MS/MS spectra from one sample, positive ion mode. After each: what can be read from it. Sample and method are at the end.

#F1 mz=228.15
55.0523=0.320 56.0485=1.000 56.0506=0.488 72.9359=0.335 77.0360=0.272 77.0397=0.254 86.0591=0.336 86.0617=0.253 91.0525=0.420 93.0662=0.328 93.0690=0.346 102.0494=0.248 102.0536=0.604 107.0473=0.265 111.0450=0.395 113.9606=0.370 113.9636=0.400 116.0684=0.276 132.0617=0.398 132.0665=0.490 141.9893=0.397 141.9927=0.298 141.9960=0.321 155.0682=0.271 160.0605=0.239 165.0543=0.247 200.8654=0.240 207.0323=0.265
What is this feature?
No formula scored well. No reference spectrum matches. Elutes at 6.4 min.

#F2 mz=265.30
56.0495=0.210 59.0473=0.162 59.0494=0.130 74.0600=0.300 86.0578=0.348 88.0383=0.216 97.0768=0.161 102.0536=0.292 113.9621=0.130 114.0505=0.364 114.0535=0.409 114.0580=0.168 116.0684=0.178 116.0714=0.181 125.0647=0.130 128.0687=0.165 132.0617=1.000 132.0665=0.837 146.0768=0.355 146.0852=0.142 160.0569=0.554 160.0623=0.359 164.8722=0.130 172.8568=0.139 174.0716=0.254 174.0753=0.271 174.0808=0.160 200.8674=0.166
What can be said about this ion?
By mass alone: 59.0494 C3H7O+, 56.0495 C3H6N+. No formula scored well. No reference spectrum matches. Elutes at 6.4 min.

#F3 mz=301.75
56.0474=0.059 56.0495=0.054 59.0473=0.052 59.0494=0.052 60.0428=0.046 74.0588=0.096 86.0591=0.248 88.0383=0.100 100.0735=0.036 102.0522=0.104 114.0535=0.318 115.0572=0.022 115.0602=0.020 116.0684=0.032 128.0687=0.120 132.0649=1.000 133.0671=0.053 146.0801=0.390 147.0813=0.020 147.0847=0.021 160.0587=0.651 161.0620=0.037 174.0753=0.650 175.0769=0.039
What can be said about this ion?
By mass alone: 59.0494 C3H7O+, 56.0495 C3H6N+. No formula scored well. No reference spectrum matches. Elutes at 6.4 min.

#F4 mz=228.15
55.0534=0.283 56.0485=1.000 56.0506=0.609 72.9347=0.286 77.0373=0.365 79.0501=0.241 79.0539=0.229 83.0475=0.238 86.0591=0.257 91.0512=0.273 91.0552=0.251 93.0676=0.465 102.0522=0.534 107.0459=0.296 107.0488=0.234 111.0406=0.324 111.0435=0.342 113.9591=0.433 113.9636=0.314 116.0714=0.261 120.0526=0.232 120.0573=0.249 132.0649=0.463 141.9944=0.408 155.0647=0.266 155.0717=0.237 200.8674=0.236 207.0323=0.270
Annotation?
By mass alone: 79.0539 C6H7+. No formula scored well. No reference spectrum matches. Elutes at 6.4 min.

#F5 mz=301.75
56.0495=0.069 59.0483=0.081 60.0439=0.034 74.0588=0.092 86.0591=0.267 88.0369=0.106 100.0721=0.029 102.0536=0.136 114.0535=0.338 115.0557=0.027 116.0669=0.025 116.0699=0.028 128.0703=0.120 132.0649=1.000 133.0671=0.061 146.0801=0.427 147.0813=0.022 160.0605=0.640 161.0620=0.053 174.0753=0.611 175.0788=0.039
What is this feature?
By mass alone: 56.0495 C3H6N+. No formula scored well. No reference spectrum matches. Elutes at 6.4 min.

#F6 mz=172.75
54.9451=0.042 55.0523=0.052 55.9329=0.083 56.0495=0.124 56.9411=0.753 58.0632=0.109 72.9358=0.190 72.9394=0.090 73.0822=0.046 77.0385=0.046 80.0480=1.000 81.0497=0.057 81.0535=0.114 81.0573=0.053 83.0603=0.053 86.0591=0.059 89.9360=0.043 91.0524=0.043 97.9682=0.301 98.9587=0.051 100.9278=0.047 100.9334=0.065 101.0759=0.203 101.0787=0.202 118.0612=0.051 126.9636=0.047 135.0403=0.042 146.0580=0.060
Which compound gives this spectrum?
No formula scored well. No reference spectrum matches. Elutes at 6.4 min.

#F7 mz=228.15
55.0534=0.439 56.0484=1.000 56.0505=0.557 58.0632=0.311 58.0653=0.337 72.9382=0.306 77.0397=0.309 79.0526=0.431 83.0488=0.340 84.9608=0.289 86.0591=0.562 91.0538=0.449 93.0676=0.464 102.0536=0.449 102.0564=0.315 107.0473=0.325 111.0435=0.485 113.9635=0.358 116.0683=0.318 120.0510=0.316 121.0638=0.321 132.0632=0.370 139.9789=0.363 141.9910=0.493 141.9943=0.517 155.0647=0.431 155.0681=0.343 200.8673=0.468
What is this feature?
By mass alone: 58.0653 C3H8N+. No formula scored well. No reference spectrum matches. Elutes at 6.4 min.

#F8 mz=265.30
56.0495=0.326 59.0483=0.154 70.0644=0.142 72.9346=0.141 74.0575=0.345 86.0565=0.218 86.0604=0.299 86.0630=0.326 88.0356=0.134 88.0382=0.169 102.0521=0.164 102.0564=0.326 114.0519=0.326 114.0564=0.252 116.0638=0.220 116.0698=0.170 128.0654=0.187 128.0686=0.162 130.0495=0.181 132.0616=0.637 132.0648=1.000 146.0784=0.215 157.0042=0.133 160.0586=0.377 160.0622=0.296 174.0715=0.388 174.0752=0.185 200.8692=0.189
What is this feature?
By mass alone: 56.0495 C3H6N+. No formula scored well. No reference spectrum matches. Elutes at 6.4 min.

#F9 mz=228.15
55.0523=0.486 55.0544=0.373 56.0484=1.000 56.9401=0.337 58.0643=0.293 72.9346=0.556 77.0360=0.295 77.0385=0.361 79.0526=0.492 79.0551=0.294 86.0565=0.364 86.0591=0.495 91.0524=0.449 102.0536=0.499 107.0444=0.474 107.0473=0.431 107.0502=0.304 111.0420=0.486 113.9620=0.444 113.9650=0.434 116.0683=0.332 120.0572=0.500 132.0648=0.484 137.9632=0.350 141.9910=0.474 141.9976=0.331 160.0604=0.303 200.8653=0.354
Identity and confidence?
By mass alone: 77.0385 C6H5+, 55.0544 C4H7+. No formula scored well. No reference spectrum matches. Elutes at 6.5 min.

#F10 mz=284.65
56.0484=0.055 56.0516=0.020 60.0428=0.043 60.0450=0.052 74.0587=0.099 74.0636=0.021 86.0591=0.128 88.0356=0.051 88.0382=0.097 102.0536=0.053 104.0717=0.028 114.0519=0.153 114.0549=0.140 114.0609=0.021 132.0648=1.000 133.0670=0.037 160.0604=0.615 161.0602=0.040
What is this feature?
No formula scored well. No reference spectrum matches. Elutes at 6.5 min.

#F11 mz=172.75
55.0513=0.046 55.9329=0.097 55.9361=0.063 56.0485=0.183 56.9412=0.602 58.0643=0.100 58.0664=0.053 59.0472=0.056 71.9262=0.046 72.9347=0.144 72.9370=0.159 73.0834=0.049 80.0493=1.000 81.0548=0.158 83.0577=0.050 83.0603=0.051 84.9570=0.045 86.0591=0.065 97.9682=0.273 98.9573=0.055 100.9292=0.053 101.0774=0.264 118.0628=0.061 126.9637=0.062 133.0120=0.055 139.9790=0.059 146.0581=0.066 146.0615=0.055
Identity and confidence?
Reads as inorganic or metal-containing ion. A better scan would help confirm this. Estimated probability 0.78. Elutes at 6.5 min.

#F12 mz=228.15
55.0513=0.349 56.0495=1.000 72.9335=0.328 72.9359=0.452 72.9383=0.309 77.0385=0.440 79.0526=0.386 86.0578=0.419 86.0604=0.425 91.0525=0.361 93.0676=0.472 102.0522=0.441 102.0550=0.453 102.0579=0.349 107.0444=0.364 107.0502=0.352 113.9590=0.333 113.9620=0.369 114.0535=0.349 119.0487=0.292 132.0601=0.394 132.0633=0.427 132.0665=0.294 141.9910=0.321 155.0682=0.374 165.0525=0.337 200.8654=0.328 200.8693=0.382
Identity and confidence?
By mass alone: 77.0385 C6H5+, 56.0495 C3H6N+. No formula scored well. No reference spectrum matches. Elutes at 6.5 min.

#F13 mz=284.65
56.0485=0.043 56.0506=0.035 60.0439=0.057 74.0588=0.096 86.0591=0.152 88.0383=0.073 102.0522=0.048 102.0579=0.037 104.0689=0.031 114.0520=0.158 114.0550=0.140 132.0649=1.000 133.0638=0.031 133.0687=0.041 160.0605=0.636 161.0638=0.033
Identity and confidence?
No formula scored well. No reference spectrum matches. Elutes at 6.5 min.

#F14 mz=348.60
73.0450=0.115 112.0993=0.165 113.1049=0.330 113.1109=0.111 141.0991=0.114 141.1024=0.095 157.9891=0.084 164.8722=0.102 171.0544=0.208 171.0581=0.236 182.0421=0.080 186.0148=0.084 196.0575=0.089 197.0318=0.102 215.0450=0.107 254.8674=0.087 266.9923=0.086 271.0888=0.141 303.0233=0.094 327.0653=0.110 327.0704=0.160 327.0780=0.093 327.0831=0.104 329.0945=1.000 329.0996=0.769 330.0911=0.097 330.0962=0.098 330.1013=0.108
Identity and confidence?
By mass alone: 141.1024 C7H13N2O+. No formula scored well. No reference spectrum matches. Elutes at 6.5 min.

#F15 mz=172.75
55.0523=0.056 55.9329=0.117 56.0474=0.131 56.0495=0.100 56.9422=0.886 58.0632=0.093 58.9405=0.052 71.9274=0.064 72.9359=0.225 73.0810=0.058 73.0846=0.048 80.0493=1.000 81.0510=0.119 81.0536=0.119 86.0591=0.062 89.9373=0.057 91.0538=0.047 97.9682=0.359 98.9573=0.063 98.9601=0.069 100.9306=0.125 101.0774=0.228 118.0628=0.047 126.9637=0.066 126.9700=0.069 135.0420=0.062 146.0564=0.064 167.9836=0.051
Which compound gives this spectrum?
Reads as inorganic or metal-containing ion. A better scan would help confirm this. Estimated probability 0.78. Elutes at 6.5 min.

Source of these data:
Study organism: Water
Preparation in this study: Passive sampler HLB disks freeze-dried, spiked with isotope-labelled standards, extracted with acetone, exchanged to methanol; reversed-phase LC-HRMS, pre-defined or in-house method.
Material: drinking water passive sampler extract
Method: in-house method, reversed-phase LC-HRMS
Tags: Network
